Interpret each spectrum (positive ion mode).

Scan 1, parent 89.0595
56.965 114;
61.029 1000 "C2H5O2+ (C2H4 lost)";
61.966 64;
62.028 31;
70.065 58;
72.044 172;
72.081 43
Call: Tentatively Ethyl acetate, CCOC(C)=O or a related isomer (C4H8O2, [M+H]+). RT = 1.5 min.
Chance of each structure for C4H8O2 [M+H]+: Ethyl acetate, CCOC(C)=O, p=42%; other, p=58%

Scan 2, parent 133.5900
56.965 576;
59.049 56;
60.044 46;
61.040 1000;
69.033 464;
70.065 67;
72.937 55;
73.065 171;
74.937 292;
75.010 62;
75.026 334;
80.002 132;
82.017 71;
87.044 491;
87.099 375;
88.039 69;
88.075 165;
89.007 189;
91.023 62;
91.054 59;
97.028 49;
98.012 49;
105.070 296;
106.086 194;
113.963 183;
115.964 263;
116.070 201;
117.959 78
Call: Unknown. RT = 1.5 min

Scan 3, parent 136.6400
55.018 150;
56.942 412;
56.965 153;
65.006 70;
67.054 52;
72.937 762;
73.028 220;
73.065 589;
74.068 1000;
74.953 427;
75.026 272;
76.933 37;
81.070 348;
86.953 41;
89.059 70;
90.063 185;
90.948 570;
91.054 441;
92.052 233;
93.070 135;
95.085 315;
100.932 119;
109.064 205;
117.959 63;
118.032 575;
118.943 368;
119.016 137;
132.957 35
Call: No annotation. RT = 1.6 min

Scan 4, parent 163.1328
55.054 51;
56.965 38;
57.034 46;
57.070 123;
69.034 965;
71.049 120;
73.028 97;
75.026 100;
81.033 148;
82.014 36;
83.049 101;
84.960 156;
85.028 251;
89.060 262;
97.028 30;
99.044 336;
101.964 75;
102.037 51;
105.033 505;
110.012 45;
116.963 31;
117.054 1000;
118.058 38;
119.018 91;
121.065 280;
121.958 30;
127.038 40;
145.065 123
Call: Ion C8H19O3+, likely [M+H]+ of C8H18O3; structure open. RT = 1.6 min

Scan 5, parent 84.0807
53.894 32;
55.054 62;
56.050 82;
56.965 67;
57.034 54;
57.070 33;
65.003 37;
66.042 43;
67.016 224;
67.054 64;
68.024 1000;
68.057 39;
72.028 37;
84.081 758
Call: Best ion formula, uncertain: C5H10N+. RT = 1.6 min

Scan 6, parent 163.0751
55.054 121 "C4H7+ (C6H4O2 lost)";
57.070 197;
69.033 977 "C4H5O+ (C6H6O lost)";
71.049 134 "C4H7O+ (C6H4O lost)";
72.937 59;
73.028 139 "C3H5O2+ (C7H6 lost)";
73.065 59;
75.026 105;
81.033 60 "C5H5O+ (C5H6O lost)";
82.013 47;
83.049 67 "C5H7O+ (C5H4O lost)";
84.960 401;
85.028 195 "C4H5O2+ (C6H6 lost)";
89.060 325;
97.028 50 "C5H5O2+ (C5H6 lost)";
99.044 404 "C5H7O2+ (C5H4 lost)";
100.957 59;
100.967 49;
101.965 114;
102.037 103;
105.033 785 "C7H5O+ (C3H6O lost)";
110.012 52;
116.963 116;
117.054 1000;
118.058 51;
121.065 456 "C8H9O+ (C2H2O lost)";
145.065 198 "C10H9O+ (H2O lost)";
163.075 723 "C10H11O2+ (precursor)"
Call: Ion C10H11O2+, likely [M+H]+ of C10H10O2; structure open. RT = 1.6 min.
Chance of each structure for C10H10O2 [M+H]+: Benzoylacetone, CC(=O)CC(=O)c1ccccc1, p=9%; Allyl benzoate, C=CCOC(=O)c1ccccc1, p=3%; other, p=88%

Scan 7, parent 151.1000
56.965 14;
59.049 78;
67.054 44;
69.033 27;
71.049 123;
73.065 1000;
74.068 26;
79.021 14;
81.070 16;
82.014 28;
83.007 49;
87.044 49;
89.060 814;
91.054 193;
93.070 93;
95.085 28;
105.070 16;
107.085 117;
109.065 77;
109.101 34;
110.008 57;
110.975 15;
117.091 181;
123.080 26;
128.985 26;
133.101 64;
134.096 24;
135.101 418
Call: Small ions: 93.070 C7H9+, 91.054 C7H7+. RT = 1.6 min

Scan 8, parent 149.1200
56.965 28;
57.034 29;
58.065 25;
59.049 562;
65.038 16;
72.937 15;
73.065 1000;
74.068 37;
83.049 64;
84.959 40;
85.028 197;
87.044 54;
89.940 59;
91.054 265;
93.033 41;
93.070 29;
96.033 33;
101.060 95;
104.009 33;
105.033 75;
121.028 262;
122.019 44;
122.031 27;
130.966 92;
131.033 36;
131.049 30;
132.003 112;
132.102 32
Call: Small ions: 91.054 C7H7+. RT = 1.6 min

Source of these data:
The study covers: Bacteria, Fungi
MS platform: Q Exactive Plus
Method: reverse phase LC-MS/MS, Q Exactive Plus
Extract: 50% methanol soak
Material: wood shavings extract
Dataset: Chemical composition of material extractives influences microbial growth and dynamics on wetted wood materials
Keywords: metabolomics, built environment, wood
Accession: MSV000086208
